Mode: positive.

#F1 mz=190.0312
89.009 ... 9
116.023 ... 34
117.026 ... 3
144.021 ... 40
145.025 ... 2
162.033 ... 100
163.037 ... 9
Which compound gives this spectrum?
Reads as calcium adduct ion (CaC6H13NOCl+). Observed at 1.5 min.

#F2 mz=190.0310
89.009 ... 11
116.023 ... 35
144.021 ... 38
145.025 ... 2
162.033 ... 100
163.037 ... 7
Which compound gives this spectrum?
Reads as calcium adduct ion (CaC6H13NOCl+). Observed at 1.5 min.

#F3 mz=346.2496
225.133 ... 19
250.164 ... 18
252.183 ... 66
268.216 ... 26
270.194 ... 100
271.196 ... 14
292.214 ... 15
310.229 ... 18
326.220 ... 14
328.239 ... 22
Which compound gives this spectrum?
Losses from the precursor: H2O to 328.239. Observed at 2.8 min.

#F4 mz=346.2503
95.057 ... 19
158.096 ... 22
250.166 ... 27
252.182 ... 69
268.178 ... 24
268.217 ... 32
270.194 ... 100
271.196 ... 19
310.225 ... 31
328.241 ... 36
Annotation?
Unknown. Observed at 2.9 min.

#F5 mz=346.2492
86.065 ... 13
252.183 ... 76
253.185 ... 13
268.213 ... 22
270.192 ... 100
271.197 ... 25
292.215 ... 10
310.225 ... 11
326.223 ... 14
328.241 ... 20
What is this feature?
No annotation. Observed at 3.0 min.

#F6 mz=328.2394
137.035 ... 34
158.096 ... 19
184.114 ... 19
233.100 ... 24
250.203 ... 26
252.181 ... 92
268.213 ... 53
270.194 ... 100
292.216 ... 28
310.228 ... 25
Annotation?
Losses from the precursor: H2O to 310.228. Observed at 3.1 min.

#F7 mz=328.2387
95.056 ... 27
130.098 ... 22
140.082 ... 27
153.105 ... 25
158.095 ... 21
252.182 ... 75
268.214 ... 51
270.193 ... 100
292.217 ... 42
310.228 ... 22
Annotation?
Losses from the precursor: H2O to 310.228, 2 H2O to 292.217. Fragments with one fitting formula: 140.082 C6H10N3O+. Observed at 3.2 min.

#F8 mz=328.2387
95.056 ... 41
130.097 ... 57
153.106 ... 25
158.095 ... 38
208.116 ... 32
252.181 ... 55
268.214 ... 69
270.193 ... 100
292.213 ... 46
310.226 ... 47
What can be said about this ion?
Fragments with one fitting formula: 130.097 C5H12N3O+. Observed at 3.3 min.

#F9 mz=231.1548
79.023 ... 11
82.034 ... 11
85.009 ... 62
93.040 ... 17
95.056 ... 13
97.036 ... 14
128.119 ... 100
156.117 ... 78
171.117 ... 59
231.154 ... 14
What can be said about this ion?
Fragments with one fitting formula: 128.119 C6H14N3+. Observed at 3.3 min.

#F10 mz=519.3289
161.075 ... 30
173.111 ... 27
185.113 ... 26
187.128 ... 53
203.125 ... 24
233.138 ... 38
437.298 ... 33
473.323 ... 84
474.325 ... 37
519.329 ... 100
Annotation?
Losses from the precursor: CH2O2 to 473.323. Observed at 3.6 min.

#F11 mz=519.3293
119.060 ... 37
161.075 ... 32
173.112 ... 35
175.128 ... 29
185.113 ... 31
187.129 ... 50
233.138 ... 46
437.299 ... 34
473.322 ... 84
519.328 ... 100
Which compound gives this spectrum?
Losses from the precursor: CH2O2 to 473.322. Fragments with one fitting formula: 119.060 C7H7N2+. Observed at 3.7 min.

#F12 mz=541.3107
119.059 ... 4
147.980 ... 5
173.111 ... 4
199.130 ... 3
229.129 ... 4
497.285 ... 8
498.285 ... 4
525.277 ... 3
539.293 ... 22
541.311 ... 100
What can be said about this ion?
No annotation. Observed at 3.7 min.

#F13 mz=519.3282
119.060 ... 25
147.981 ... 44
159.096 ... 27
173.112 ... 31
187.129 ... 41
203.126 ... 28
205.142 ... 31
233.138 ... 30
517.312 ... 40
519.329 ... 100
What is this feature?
Not annotated. Observed at 3.7 min.

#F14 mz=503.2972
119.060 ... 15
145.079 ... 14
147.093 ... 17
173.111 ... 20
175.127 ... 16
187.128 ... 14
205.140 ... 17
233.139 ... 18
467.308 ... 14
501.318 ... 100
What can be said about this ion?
Unknown. Observed at 3.8 min.

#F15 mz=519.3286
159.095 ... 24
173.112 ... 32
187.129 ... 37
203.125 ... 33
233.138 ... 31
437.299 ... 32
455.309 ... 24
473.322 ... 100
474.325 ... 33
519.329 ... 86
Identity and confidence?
Losses from the precursor: CH2O2 to 473.322. Observed at 3.8 min.

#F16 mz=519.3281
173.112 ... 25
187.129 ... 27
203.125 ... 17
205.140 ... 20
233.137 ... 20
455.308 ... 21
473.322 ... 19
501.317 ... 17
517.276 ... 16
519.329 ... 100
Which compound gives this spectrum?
Losses from the precursor: H2O to 501.317, CH2O2 to 473.322. Observed at 3.9 min.

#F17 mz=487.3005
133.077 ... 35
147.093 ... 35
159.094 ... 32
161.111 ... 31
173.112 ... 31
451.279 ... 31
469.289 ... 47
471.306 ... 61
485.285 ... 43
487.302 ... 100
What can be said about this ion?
Losses from the precursor: H2O to 469.289, 2 H2O to 451.279. Observed at 3.9 min.

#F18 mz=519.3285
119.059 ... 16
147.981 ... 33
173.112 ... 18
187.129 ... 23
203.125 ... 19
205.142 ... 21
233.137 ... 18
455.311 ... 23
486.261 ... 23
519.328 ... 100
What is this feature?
Losses from the precursor: CH2O2 + H2O to 455.311. Observed at 3.9 min.

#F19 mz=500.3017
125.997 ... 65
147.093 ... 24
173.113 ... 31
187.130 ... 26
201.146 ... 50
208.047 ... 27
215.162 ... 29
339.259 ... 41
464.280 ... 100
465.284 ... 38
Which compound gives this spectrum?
Losses from the precursor: 2 H2O to 464.280. Observed at 3.9 min.

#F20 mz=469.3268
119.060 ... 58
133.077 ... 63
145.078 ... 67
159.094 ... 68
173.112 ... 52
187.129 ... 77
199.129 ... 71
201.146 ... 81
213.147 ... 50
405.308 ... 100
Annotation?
Unassigned. Observed at 4.0 min.

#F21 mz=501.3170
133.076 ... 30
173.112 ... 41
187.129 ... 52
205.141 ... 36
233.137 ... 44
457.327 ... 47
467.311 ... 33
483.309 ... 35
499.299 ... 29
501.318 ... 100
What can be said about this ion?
Losses from the precursor: CO2 to 457.327. Fragments with one fitting formula: 133.076 C8H9N2+. Observed at 4.0 min.

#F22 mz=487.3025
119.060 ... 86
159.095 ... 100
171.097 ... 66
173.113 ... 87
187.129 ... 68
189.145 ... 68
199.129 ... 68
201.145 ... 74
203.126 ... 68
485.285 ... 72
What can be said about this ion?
Fragments with one fitting formula: 119.060 C7H7N2+. Observed at 4.0 min.

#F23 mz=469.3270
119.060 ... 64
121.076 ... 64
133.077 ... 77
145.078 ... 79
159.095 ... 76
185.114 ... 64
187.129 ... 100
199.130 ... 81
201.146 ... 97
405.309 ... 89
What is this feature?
Losses from the precursor: CH2O2 + H2O to 405.309. Fragments with one fitting formula: 121.076 C7H9N2+. Observed at 4.0 min.

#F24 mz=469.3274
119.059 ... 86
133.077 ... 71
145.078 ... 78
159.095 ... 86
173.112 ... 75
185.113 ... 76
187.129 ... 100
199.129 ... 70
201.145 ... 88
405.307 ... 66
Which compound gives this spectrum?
No confident match or formula. Observed at 4.0 min.

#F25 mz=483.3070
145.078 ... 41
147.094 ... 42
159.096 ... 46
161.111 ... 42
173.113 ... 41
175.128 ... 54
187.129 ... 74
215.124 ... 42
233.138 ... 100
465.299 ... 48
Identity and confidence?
Not annotated. Observed at 4.1 min.

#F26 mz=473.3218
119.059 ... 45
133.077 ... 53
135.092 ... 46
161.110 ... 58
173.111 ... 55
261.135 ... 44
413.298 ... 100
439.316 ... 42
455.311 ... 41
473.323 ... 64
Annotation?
Losses from the precursor: H2O to 455.311. Fragments with one fitting formula: 135.092 C8H11N2+. Observed at 4.1 min.

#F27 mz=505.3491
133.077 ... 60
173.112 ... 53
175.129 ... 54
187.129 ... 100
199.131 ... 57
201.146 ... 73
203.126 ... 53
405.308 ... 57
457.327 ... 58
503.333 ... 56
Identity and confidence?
Not annotated. Observed at 4.2 min.

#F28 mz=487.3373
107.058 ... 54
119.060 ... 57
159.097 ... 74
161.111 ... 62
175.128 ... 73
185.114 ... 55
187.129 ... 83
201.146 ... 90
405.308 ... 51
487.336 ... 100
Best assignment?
No confident match or formula. Observed at 4.2 min.

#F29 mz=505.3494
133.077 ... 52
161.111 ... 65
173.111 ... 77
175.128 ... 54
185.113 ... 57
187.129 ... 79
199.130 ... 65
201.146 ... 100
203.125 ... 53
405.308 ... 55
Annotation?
Not annotated. Observed at 4.2 min.

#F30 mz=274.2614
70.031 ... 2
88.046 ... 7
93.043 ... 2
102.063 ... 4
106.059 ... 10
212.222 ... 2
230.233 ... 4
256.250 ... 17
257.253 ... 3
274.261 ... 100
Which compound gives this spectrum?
Losses from the precursor: H2O to 256.250. Observed at 4.3 min.

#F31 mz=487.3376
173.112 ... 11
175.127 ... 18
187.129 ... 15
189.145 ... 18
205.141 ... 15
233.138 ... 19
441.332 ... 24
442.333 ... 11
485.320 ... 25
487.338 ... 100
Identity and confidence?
Losses from the precursor: CH2O2 to 441.332. Observed at 4.3 min.

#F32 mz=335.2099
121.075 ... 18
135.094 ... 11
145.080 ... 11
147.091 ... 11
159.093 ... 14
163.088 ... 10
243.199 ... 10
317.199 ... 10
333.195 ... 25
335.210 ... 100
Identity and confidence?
Losses from the precursor: H2O to 317.199. Observed at 4.4 min.

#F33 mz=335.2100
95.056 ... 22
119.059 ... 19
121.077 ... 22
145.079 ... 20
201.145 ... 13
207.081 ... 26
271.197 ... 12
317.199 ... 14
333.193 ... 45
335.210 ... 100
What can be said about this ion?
Losses from the precursor: H2O to 317.199. Observed at 4.4 min.

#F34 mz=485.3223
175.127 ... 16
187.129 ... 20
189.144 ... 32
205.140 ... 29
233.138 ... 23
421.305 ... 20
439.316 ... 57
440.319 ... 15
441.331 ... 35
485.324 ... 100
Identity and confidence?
Losses from the precursor: CO2 to 441.331, CH2O2 to 439.316, CH2O2 + H2O to 421.305. Observed at 4.6 min.

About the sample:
Sample origin: Trachymyrmex septentrionalis and its fungal garden
Mass spectrometer: impact HD
Material: fungus garden
Extract: dichloromethane:methanol 2:1
Latitude and longitude as deposited: 39.71 N, 74.56 W
Study: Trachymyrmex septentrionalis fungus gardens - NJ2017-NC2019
